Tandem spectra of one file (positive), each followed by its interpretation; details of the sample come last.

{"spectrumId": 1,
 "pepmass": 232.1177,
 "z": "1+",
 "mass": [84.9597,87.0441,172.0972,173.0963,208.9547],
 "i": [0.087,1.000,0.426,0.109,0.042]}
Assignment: [M+H]+ of C10H17NO5; best candidate, uncertain: 2-[acetyl(2-acetyloxyethyl)amino]ethyl acetate, CC(=O)OCCN(CCOC(C)=O)C(C)=O. Likely class: Carboxylic acids and derivatives. RT = 115 s.
Structure candidates for C10H17NO5 [M+H]+, most likely first: 2-[acetyl(2-acetyloxyethyl)amino]ethyl acetate, CC(=O)OCCN(CCOC(C)=O)C(C)=O (0.51) | something else (0.49)
Peak assignments: 172.0972 C8H14NO3+ (C2H4O2 lost) | 87.0441 C4H7O2+ (C6H11NO3 lost)

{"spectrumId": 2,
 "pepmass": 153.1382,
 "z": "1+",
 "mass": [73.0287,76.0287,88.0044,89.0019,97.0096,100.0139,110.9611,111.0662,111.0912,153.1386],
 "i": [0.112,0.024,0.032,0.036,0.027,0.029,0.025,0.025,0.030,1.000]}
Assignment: Composition C9H17N2+; not identified further. A better scan would help confirm this. RT = 179 s

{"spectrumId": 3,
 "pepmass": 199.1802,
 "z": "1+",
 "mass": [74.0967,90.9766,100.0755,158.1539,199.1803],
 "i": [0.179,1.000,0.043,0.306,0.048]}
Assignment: Ion formula probably C11H23N2O+. Some main peaks are unassigned, so the spectrum may be mixed. RT = 253 s

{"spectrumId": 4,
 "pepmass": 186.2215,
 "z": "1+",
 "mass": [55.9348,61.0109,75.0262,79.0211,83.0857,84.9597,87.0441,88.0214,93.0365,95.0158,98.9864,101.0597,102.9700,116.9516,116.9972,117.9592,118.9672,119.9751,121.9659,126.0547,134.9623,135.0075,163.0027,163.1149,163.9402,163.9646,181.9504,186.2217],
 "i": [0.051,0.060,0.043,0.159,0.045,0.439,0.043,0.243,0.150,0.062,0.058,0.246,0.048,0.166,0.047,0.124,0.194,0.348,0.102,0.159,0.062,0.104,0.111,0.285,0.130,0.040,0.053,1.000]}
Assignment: Ion formula probably C12H28N+. The call may need more than this one scan. Some main peaks are unassigned, so the spectrum may be mixed. RT = 129 s

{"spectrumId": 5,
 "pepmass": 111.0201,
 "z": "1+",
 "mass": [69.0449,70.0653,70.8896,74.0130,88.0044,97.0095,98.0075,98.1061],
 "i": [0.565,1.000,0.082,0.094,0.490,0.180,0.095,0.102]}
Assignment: Not annotated. RT = 222 s

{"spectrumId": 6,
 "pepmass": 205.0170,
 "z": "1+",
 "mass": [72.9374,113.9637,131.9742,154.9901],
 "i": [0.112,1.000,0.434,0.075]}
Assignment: Reads as inorganic or metal-containing ion. RT = 135 s

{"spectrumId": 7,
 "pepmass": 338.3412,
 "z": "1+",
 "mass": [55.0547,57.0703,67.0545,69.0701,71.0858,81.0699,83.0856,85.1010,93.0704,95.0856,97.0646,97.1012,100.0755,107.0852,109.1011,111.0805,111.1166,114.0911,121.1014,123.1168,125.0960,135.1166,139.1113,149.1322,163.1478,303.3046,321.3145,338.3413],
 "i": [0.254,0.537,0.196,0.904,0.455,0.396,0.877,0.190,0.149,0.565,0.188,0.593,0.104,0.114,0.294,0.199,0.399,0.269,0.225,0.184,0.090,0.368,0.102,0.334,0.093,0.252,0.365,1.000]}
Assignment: Ion C22H44NO+, likely [M+H]+ of C22H43NO; structure open. Likely class: Fatty Acyls. RT = 165 s.
Peak assignments: 338.3413 C22H44NO+ precursor | 321.3145 C22H41O+ (NH3 lost) | 303.3046 C22H39+ (H2O + NH3 lost) | 163.1478 C12H19+ (C10H25NO lost) | 149.1322 C11H17+ (C11H27NO lost) | 139.1113 C9H15O+ (C13H29N lost) | 135.1166 C10H15+ | 125.0960 C8H13O+ | 123.1168 C9H15+ | 121.1014 C9H13+ | 114.0911 C6H12NO+ | 111.1166 C8H15+ | 111.0805 C7H11O+ | 109.1011 C8H13+ | 107.0852 C8H11+ | 100.0755 C5H10NO+ | 97.1012 C7H13+ | 97.0646 C6H9O+ | 95.0856 C7H11+ | 93.0704 C7H9+ | 85.1010 C6H13+ | 83.0856 C6H11+ | 81.0699 C6H9+ | 71.0858 C5H11+ | 69.0701 C5H9+ | 67.0545 C5H7+ | 57.0703 C4H9+ | 55.0547 C4H7+

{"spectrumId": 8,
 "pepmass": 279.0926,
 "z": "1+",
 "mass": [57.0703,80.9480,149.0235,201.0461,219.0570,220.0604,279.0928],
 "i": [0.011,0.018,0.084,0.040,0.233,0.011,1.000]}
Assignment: Ion formula probably C18H16OP+. RT = 140 s

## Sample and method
Instrument: Q Exactive
Run type: blank
Data set: SEED - Fpr1
Accession: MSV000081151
